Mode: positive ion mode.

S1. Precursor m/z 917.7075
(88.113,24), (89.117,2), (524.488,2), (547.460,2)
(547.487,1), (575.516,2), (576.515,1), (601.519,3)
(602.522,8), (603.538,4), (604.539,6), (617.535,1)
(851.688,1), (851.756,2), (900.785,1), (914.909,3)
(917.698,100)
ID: Ion formula probably C57H98KO6+. Another ion of the same compound would help confirm this. RT = 10.1 min

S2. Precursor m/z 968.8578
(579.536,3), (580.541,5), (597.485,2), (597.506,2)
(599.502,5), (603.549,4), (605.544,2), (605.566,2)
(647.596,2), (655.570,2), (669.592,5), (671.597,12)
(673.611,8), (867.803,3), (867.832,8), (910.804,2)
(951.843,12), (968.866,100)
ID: Ion formula probably C62H114NO6+. Likely class: Glycerolipids. (p = 0.76). RT = 10.9 min.
Peak assignments: 968.866: C62H114NO6+ (precursor) | 951.843: C62H111O6+ (NH3 lost) | 673.611: C44H81O4+ | 671.597: C44H79O4+ | 655.570: C43H75O4+ | 647.596: C42H79O4+ | 605.566: C43H73O+ | 599.502: C39H67O4+ | 597.506: C36H69O6+ | 597.485: C39H65O4+ | 579.536: C37H71O4+

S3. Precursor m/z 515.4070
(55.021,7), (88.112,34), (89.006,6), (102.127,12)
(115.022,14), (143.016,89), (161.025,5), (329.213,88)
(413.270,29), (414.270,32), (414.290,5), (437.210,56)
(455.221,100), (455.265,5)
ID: Low-mass fragments fit 102.127 C6H16N+, 88.112 C5H14N+. RT = 12.5 min

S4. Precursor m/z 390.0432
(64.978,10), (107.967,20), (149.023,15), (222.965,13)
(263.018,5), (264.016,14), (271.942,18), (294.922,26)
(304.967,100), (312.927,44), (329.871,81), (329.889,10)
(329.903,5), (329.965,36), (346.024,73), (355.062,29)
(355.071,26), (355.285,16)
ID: Likely inorganic or metal-containing ion. (p = 0.80). RT = 13.8 min

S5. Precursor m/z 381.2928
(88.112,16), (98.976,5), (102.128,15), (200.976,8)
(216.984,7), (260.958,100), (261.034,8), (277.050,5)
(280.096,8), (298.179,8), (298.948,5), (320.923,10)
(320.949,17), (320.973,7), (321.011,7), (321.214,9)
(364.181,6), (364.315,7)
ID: Low-mass fragments fit 102.128 C6H16N+, 88.112 C5H14N+. RT = 14.0 min

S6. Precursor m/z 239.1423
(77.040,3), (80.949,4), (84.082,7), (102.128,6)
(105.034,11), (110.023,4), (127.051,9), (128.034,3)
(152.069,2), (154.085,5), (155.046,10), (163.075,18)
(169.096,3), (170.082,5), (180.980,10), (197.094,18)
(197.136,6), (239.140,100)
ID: Low-mass fragments fit 102.128 C6H16N+, 77.040 C6H5+. RT = 15.3 min

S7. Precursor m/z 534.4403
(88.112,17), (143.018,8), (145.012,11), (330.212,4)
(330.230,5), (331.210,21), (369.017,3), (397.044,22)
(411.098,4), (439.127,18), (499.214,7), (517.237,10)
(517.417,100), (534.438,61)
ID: Precursor loses NH3 to 517.417. Low-mass fragments fit 88.112 C5H14N+. RT = 15.4 min

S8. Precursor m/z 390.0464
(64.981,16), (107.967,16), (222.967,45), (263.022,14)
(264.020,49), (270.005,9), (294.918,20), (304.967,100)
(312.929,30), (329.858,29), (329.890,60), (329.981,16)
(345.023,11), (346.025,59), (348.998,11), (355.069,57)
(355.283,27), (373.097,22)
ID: Likely inorganic or metal-containing ion. (p = 0.80). RT = 16.7 min

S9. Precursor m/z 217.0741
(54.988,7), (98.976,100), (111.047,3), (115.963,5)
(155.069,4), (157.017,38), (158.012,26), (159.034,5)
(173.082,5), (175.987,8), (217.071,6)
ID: Tentative formulas, best first: C9H14ClN2O2+ 0.15. RT = 17.5 min

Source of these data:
Source given for the study: Homo sapiens
Data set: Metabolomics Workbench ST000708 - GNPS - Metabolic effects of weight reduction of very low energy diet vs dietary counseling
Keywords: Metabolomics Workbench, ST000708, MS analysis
